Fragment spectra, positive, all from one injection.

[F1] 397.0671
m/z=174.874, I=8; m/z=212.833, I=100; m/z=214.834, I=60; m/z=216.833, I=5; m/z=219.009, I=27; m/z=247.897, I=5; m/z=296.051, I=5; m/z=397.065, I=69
Reads as inorganic or metal-containing ion. Estimated probability 0.65. It comes off at 0.3 min.

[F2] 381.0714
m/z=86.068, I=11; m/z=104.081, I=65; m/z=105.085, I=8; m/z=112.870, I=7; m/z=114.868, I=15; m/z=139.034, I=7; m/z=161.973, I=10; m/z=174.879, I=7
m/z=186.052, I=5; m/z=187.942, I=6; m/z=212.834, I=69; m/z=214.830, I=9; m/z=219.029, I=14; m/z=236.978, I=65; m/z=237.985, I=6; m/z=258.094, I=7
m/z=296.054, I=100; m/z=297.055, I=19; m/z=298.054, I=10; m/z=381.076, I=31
Reads as inorganic or metal-containing ion. A better scan would help confirm this. Estimated probability 0.78. It comes off at 0.3 min.

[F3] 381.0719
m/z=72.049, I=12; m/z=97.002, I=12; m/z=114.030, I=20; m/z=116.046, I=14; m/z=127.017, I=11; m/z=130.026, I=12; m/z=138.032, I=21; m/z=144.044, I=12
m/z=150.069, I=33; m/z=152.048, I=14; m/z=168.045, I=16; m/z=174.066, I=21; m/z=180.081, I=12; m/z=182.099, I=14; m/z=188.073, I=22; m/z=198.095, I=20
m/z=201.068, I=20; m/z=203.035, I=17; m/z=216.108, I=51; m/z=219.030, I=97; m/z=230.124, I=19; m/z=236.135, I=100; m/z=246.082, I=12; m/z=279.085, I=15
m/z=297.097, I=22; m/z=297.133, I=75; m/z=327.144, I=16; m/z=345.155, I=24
Reads as inorganic or metal-containing ion. A better scan would help confirm this. Estimated probability 0.60. It comes off at 0.3 min.

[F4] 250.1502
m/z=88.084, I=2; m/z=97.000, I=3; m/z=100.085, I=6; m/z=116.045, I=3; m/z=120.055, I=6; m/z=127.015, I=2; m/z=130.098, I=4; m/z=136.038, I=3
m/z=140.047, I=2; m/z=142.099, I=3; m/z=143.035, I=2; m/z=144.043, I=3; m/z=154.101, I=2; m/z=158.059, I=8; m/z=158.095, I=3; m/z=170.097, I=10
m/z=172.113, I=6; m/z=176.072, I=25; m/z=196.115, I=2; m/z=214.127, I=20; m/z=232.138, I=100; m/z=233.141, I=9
Losses from the precursor: H2O to 232.138. No confident formula. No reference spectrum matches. It comes off at 0.5 min.

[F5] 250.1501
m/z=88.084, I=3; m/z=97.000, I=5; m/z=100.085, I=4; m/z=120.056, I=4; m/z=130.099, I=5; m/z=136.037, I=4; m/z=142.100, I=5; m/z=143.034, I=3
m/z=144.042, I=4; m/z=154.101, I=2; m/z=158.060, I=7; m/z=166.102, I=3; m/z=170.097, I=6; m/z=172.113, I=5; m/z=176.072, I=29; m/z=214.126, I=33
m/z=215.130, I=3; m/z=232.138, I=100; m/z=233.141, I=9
Losses from the precursor: H2O to 232.138. No confident formula. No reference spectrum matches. It comes off at 0.5 min.

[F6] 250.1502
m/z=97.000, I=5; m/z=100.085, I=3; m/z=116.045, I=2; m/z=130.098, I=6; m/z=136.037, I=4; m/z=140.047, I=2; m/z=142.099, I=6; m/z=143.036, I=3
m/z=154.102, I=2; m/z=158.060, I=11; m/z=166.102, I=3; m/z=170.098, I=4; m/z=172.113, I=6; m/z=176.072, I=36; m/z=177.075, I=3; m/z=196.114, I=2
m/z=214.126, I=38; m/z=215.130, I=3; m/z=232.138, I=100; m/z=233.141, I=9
Losses from the precursor: H2O to 232.138. No confident formula. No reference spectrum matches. It comes off at 0.6 min.

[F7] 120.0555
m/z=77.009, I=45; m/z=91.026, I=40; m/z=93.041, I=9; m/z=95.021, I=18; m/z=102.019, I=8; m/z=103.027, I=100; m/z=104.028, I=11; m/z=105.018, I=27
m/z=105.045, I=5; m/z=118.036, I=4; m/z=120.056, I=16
No confident formula. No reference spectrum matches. It comes off at 0.6 min.

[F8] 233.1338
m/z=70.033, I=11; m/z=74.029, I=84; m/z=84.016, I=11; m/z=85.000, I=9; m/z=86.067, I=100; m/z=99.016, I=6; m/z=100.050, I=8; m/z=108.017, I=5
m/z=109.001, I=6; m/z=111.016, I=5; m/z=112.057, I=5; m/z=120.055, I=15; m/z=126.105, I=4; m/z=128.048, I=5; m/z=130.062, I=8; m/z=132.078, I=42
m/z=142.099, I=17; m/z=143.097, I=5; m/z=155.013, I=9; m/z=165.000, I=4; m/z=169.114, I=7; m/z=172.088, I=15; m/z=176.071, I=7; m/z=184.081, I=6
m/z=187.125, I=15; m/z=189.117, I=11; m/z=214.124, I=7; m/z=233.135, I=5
Fragments with one fitting formula: 100.050 C3H6N3O+. No confident formula. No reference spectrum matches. It comes off at 0.6 min.

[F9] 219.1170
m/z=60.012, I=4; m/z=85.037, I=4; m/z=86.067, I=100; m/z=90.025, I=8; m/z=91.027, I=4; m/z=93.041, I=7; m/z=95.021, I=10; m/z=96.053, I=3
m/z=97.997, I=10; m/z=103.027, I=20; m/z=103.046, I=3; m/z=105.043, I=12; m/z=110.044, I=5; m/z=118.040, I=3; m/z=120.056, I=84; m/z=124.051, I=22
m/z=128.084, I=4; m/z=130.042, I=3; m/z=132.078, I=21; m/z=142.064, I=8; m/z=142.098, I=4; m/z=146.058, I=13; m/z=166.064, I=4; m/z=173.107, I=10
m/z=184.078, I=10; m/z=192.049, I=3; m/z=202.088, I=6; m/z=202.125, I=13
Losses from the precursor: H2O + NH3 to 184.078. No confident formula. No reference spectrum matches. It comes off at 0.7 min.

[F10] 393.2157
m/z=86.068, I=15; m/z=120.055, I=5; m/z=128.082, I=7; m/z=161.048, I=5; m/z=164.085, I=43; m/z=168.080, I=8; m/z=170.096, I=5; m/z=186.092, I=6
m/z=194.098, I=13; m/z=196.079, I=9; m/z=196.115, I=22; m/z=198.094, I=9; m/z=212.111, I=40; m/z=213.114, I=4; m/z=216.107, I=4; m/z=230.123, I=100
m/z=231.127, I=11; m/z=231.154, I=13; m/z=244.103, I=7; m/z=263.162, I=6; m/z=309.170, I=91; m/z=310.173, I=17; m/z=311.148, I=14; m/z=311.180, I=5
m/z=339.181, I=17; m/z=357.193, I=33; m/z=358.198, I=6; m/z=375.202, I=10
Losses from the precursor: 2 H2O to 357.193. Fragments with one fitting formula: 170.096 C12H12N+. No confident formula. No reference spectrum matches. It comes off at 0.9 min.

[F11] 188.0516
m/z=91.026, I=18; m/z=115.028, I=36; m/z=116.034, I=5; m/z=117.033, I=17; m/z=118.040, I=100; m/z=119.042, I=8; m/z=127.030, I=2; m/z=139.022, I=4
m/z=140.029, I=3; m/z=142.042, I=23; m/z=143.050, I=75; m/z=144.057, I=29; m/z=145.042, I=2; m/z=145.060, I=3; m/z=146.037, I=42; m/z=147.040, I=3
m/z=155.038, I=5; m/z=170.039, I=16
Losses from the precursor: H2O to 170.039. No confident formula. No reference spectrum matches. It comes off at 0.9 min.

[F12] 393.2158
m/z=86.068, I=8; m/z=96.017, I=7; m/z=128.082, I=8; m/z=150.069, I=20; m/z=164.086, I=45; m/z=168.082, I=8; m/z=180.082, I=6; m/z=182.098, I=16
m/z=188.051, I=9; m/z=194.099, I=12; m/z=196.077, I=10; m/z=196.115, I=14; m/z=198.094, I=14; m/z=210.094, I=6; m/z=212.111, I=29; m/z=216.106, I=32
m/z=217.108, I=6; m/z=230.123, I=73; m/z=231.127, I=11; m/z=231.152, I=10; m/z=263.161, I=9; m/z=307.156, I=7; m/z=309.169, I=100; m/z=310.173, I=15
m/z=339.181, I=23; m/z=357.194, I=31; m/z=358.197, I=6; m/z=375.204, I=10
Losses from the precursor: H2O to 375.204, 2 H2O to 357.194. No confident formula. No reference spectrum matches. It comes off at 0.9 min.

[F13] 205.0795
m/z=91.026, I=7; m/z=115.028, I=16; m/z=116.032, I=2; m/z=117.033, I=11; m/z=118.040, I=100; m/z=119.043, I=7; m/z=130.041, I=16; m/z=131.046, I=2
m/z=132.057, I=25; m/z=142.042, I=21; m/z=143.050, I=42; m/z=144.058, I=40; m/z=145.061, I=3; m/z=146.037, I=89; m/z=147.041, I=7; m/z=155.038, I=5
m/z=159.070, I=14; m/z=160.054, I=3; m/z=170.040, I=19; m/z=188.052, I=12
Losses from the precursor: NH3 to 188.052. No confident formula. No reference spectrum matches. It comes off at 1.0 min.

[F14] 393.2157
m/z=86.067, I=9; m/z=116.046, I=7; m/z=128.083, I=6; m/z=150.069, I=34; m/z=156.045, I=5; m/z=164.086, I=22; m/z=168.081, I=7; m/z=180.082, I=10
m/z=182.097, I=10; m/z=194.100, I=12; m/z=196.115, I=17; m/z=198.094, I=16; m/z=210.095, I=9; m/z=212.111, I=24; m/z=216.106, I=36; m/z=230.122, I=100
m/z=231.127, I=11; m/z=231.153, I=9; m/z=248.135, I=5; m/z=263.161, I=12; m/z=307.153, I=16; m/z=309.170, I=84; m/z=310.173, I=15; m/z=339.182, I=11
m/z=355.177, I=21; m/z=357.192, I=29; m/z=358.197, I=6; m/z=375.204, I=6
Losses from the precursor: 2 H2O to 357.192, 3 H2O to 339.182. No confident formula. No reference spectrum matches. It comes off at 1.0 min.

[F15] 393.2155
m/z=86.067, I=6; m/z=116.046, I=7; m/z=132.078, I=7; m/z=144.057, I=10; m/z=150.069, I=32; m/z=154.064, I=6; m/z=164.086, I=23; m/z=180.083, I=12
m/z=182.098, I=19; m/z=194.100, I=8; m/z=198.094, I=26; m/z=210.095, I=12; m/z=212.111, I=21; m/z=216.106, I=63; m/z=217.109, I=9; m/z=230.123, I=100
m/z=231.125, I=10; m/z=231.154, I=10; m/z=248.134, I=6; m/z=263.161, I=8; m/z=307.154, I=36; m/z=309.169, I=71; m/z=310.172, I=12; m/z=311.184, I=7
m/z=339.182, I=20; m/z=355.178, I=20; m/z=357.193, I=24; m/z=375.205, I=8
Losses from the precursor: 2 H2O to 357.193, 3 H2O to 339.182. No confident formula. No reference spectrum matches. It comes off at 1.3 min.

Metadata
Organism: Gymnopilus sapineus
Acquired on: impact HD
Study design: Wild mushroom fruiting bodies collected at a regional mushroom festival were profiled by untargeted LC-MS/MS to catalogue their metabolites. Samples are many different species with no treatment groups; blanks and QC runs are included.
Material: mushroom fruiting body tissue
Extract: methanol
Setting: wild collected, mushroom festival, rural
Title: Mount Pisgah Mushrooms 2019 Samples
Keywords: Mushrooms, Mount Pisgah
MassIVE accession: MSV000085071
